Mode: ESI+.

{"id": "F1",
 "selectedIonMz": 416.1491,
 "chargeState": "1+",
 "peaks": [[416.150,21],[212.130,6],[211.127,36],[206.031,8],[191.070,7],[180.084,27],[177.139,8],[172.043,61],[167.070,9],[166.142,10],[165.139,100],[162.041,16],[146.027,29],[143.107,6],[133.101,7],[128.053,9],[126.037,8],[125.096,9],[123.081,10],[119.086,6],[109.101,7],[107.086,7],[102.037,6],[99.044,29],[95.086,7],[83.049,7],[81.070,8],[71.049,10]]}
Fragments with one fitting formula: 165.139 C10H17N2+, 143.107 C8H15O2+, 133.101 C10H13+, 125.096 C8H13O+, 123.081 C8H11O+, 119.086 C9H11+, 109.101 C8H13+, 107.086 C8H11+, 99.044 C5H7O2+, 95.086 C7H11+, 83.049 C5H7O+, 81.070 C6H9+, 71.049 C4H7O+. Ranked ion formulas (unconfirmed): C17H26N3O7S+ 0.19. Retention time: 220 s.

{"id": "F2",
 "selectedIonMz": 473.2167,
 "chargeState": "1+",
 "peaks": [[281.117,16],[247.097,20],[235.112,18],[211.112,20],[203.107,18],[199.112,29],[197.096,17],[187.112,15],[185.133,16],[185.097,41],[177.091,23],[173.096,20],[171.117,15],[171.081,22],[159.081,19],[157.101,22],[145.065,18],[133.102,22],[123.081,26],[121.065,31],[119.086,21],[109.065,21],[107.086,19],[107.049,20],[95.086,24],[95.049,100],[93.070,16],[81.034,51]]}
C26H33O8+; most likely C26H32O8 as [M+H]+. No structure assigned. Estimated probability 0.88. Retention time: 225 s.
Fragment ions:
81.034 C5H5O+
93.070 C7H9+
95.049 C6H7O+
95.086 C7H11+
107.049 C7H7O+
107.086 C8H11+
109.065 C7H9O+
119.086 C9H11+
121.065 C8H9O+
123.081 C8H11O+
133.102 C10H13+
145.065 C10H9O+
157.101 C12H13+
159.081 C11H11O+
171.081 C12H11O+
171.117 C13H15+
173.096 C12H13O+
177.091 C11H13O2+
185.097 C13H13O+
185.133 C14H17+
187.112 C13H15O+
197.096 C14H13O+
199.112 C14H15O+
203.107 C13H15O2+
211.112 C15H15O+
235.112 C17H15O+
247.097 C14H15O4+
281.117 C18H17O3+
Chance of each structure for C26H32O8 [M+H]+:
deoxylimonoic acid, CC1=C2CC(=O)OC(c3ccoc3)C2(C)CCC1C12COC(=O)CC1OC(C)(C)C2CC(=O)O (0.26)
C=C1C2CCC3(C)C(c4ccoc4)OC(=O)CC13OC1CC(=O)OC(C)(C)C(C(=O)OC)C12C (0.06)
CC1(C)OC2CC(=O)OCC23C1CC(=O)C1(C)C3CCC2(C)C(c3ccoc3)OC(=O)CC21O (0.04)
C=C1C2CCC3(C)C(c4ccoc4)OC(=O)CC13OC1CC(=O)C(C)(C)C(C(O)C(=O)O)C12C (0.04)
none of these (0.60)

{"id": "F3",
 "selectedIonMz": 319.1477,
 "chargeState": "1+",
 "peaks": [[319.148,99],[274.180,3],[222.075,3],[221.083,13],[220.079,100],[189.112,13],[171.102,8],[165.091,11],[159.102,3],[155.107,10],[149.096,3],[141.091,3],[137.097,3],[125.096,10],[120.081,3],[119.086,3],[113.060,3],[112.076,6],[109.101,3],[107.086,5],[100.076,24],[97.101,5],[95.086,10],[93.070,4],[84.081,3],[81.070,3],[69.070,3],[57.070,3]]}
Fragments with one fitting formula: 155.107 C9H15O2+, 125.096 C8H13O+, 112.076 C6H10NO+, 100.076 C5H10NO+, 97.101 C7H13+, 95.086 C7H11+. Ranked ion formulas (unconfirmed): C17H23N2O2S+ 0.26. Retention time: 260 s.

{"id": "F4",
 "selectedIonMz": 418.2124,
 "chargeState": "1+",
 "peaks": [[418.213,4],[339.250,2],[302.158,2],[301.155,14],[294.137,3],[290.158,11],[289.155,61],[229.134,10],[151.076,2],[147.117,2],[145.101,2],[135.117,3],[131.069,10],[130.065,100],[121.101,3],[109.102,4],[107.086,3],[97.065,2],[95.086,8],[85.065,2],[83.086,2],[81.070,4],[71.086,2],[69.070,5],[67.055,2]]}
C25H28N3O3+; most likely C25H27N3O3 as [M+H]+. No structure assigned. Estimated probability 0.86. Retention time: 271 s.
Fragment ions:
69.070 C5H9+
95.086 C7H11+
130.065 C9H8N+
229.134 C14H17N2O+
289.155 C16H21N2O3+
301.155 C17H21N2O3+
418.213 C25H28N3O3+ precursor

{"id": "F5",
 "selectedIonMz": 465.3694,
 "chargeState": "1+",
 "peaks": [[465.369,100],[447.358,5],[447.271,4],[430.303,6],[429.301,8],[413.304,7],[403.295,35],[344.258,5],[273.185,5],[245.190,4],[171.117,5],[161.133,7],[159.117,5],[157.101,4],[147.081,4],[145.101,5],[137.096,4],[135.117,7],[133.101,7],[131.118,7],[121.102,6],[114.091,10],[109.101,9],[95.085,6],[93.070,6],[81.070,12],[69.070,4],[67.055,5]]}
Ranked ion formulas (unconfirmed): C27H49N2O4+ 0.87. If right, neutral C27H48N2O4, [M+H]+. Assuming C27H49N2O4+: fragments: 447.358 C27H47N2O3+, 403.295 C24H39N2O3+, 245.190 C17H25O+, 171.117 C13H15+, 161.133 C12H17+, 159.117 C12H15+, 157.101 C12H13+, 147.081 C10H11O+, 145.101 C11H13+, 137.096 C9H13O+, 135.117 C10H15+, 133.101 C10H13+, 131.118 C6H15N2O+, 121.102 C9H13+, 114.091 C6H12NO+, 109.101 C8H13+, 95.085 C7H11+, 93.070 C7H9+, 81.070 C6H9+, 69.070 C5H9+, 67.055 C5H7+. Retention time: 277 s.

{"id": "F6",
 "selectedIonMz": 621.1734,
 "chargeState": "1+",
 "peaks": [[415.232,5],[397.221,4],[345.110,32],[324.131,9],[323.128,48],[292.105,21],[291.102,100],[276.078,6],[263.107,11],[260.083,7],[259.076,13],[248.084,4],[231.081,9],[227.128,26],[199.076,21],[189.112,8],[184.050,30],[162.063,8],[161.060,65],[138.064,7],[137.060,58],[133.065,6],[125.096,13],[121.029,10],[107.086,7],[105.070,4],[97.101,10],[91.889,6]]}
Likely Quiquesetinerviusin a, COc1cc(C2Oc3c(OC)cc(C=CCOC(=O)c4ccc(O)cc4)cc3C2COC(=O)c2ccc(O)cc2)ccc1O (C34H30O10, [M+Na]+). This ion alone may not settle the call. Estimated probability 0.70. Retention time: 290 s.
Fragment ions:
97.101 C7H13+
105.070 C8H9+
107.086 C8H11+
121.029 C7H5O2+
125.096 C8H13O+
133.065 C9H9O+
137.060 C8H9O2+
161.060 C10H9O2+
184.050 C10H9NaO2+•
189.112 C9H17O4+
199.076 C13H11O2+
227.128 C12H19O4+
231.081 C17H11O+
259.076 C18H11O2+
263.107 C18H15O2+
291.102 C19H15O3+
323.128 C20H19O4+
345.110 C20H18NaO4+

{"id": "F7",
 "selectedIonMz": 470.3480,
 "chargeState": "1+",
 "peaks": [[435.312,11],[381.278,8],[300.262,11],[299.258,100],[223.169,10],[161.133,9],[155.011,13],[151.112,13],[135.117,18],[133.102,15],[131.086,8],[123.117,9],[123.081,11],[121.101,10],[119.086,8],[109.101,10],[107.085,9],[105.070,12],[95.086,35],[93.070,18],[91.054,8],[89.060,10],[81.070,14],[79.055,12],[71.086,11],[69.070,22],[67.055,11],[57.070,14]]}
Best ion formula, uncertain: C26H48NO6+. Estimated probability 0.59. Retention time: 306 s.
Fragment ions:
57.070 C4H9+
67.055 C5H7+
69.070 C5H9+
71.086 C5H11+
79.055 C6H7+
81.070 C6H9+
91.054 C7H7+
93.070 C7H9+
95.086 C7H11+
105.070 C8H9+
107.085 C8H11+
109.101 C8H13+
119.086 C9H11+
121.101 C9H13+
123.081 C8H11O+
123.117 C9H15+
131.086 C10H11+
133.102 C10H13+
135.117 C10H15+
151.112 C10H15O+
161.133 C12H17+
223.169 C14H23O2+
299.258 C18H35O3+
381.278 C26H37O2+ (loss of H11NO4)
435.312 C26H43O5+ (loss of H2O + NH3)

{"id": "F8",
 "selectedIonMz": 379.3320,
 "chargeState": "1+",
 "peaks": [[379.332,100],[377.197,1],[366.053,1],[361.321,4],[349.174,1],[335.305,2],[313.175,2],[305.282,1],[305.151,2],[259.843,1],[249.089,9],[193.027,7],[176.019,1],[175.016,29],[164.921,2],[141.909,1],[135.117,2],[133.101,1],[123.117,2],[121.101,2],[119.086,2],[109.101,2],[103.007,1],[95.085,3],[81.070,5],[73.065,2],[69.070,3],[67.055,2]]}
Losses from the precursor: H2O to 361.321. Fragments with one fitting formula: 135.117 C10H15+, 123.117 C9H15+, 121.101 C9H13+, 119.086 C9H11+, 109.101 C8H13+, 95.085 C7H11+, 81.070 C6H9+, 73.065 C4H9O+, 69.070 C5H9+, 67.055 C5H7+. Retention time: 315 s.

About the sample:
Species: Homo sapiens
MS platform: Q Exactive
Study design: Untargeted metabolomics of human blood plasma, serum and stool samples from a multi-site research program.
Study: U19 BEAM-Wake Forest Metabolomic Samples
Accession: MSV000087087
